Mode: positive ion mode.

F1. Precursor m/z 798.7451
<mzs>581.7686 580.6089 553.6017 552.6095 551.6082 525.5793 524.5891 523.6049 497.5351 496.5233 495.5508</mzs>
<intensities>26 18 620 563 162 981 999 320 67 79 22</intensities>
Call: Best ion formula, uncertain: C49H98NO6+. The selected precursor is its M+2 isotope peak. Observed at 4225 s.

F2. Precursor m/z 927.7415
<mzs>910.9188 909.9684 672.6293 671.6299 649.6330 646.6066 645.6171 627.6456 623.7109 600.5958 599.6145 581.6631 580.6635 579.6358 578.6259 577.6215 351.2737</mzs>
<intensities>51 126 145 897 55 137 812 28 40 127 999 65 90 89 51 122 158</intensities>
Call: Best ion formula, uncertain: C59H100NaO6+. Observed at 4208 s.
Peak assignments: 351.2737 C18H39O6+; 599.6145 C42H79O+; 646.6066 C46H78O+•; 671.6299 C43H84NaO3+

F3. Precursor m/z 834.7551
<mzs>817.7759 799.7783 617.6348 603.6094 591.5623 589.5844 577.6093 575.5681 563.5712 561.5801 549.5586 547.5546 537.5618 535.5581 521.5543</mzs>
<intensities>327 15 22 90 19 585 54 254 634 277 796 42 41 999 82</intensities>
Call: The ion is C52H100NO6+. A better scan would help confirm this. Observed at 4200 s.

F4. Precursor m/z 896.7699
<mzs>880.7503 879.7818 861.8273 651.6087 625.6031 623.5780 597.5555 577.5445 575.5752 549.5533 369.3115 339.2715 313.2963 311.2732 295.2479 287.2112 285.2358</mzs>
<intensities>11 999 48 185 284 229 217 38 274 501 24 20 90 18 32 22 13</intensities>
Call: Best ion formula, uncertain: C57H102NO6+. Observed at 4179 s.

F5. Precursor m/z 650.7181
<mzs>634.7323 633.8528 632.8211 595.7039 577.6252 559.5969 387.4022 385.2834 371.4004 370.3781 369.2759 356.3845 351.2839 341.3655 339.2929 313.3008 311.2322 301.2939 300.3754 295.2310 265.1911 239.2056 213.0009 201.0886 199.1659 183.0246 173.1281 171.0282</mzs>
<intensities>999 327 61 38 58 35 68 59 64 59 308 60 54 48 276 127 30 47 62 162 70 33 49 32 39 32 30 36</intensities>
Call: Likely inorganic or metal-containing ion. A better scan would help confirm this. Observed at 4222 s.

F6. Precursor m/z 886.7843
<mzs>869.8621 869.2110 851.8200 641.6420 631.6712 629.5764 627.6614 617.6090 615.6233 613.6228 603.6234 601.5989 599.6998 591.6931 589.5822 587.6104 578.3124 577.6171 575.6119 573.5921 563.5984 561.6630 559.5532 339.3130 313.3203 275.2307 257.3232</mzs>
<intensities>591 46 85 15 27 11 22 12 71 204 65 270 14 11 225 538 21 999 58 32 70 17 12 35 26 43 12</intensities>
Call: Best ion formula, uncertain: C56H104NO6+. Observed at 4219 s.

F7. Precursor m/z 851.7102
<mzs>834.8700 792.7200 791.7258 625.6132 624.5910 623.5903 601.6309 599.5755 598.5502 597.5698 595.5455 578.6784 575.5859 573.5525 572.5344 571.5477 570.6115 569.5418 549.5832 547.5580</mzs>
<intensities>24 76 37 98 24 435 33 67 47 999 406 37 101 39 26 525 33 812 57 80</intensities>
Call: Best ion formula, uncertain: C53H96NaO6+. A better scan would help confirm this. Observed at 4190 s.

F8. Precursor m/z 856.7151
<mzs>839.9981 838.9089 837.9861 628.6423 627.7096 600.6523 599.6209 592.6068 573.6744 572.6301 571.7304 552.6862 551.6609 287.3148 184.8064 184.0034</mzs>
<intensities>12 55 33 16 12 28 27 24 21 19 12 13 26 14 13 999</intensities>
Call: Best ion formula, uncertain: C50H99NO7P+. A better scan would help confirm this. Observed at 4218 s.

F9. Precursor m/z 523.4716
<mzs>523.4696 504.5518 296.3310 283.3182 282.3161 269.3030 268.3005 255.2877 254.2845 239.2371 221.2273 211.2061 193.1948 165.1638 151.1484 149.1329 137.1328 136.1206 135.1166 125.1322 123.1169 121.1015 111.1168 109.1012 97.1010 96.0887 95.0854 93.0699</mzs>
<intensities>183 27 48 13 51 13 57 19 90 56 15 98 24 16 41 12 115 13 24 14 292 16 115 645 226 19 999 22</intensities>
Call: Best ion formula, uncertain: C33H63O4+. Observed at 4171 s.
Peak assignments: 95.0854 C7H11+; 97.1010 C7H13+; 109.1012 C8H13+; 111.1168 C8H15+; 123.1169 C9H15+; 137.1328 C10H17+; 151.1484 C11H19+; 211.2061 C14H27O+; 239.2371 C16H31O+; 523.4696 precursor

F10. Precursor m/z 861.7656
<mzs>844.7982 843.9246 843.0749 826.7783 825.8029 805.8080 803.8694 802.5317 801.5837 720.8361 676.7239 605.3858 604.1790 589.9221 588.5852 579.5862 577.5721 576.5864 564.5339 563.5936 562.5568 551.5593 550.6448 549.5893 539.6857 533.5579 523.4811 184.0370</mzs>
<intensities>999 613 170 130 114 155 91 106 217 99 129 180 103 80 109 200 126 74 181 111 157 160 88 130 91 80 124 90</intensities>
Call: Best ion formula, uncertain: C53H101N2O6+. Another ion of the same compound would help confirm this. Observed at 4184 s.

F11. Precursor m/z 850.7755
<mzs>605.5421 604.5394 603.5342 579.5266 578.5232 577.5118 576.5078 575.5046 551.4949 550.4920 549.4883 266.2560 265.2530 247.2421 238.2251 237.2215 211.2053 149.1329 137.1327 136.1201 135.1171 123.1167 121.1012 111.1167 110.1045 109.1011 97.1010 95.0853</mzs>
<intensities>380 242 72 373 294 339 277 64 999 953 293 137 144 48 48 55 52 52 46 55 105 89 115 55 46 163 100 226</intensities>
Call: Best ion formula, uncertain: C53H102NO6+. The selected precursor is its M+2 isotope peak. Observed at 4224 s.

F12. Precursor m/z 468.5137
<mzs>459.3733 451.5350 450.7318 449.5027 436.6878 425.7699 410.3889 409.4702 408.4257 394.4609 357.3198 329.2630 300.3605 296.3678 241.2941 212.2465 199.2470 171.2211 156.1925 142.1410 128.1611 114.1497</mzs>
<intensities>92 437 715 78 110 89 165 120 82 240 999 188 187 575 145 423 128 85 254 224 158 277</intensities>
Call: The ion is C31H66NO+. A better scan would help confirm this. Much of the strong signal is not assigned to this ion. Observed at 4202 s.

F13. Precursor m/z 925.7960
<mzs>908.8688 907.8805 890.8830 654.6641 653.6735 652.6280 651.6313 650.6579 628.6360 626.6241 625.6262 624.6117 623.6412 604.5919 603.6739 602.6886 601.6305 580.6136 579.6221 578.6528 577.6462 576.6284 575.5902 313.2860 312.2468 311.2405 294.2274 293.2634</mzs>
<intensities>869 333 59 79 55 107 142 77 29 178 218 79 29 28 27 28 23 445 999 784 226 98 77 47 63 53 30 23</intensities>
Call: Best ion formula, uncertain: C58H105N2O6+. Another ion of the same compound would help confirm this. Observed at 4212 s.

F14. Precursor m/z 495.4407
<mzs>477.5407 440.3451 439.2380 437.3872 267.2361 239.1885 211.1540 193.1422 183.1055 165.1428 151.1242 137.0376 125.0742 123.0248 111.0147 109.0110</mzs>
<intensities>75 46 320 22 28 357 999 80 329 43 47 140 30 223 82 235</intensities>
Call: The ion is C31H59O4+. A better scan would help confirm this. Observed at 4175 s.

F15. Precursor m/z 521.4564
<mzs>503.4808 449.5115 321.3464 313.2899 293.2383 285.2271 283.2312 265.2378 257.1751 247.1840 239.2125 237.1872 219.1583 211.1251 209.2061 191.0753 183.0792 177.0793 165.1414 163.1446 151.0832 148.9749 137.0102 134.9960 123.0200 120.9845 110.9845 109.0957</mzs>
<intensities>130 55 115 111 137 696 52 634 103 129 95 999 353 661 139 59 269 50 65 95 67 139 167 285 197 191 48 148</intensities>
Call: The ion is C33H61O4+. A better scan would help confirm this. Observed at 4180 s.

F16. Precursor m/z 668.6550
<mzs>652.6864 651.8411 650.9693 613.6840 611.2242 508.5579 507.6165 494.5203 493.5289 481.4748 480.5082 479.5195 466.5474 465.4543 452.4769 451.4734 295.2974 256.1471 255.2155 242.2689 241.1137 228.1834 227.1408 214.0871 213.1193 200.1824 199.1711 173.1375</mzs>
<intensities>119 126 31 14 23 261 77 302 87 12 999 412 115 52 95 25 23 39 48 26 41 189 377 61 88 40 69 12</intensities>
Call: Best ion formula, uncertain: C42H86NO4+. Observed at 4221 s.

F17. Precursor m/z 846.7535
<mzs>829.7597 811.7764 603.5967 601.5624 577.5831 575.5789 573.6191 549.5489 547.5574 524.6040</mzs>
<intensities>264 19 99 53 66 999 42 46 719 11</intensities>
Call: Best ion formula, uncertain: C53H100NO6+. Observed at 4180 s.
Peak assignments: 575.5789 C39H75O2+

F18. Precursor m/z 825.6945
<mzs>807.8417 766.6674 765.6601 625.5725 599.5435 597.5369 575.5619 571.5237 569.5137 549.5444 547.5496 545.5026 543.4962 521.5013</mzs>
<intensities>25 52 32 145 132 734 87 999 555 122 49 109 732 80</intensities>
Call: Best ion formula, uncertain: C51H94NaO6+. A better scan would help confirm this. Observed at 4183 s.

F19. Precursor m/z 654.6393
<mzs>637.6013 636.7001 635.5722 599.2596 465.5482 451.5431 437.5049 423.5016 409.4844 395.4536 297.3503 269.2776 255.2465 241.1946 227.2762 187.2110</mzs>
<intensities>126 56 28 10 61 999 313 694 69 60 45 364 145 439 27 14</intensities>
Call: Best ion formula, uncertain: C41H84NO4+. A better scan would help confirm this. Observed at 4181 s.

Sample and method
Sample origin: Homo sapiens
Instrument: LTQ Orbitrap Velos
Run details: treatment: mock infection; method: lipidomics, positive mode; material: Calu-3 2B4 cells; time: 18 hours
Study: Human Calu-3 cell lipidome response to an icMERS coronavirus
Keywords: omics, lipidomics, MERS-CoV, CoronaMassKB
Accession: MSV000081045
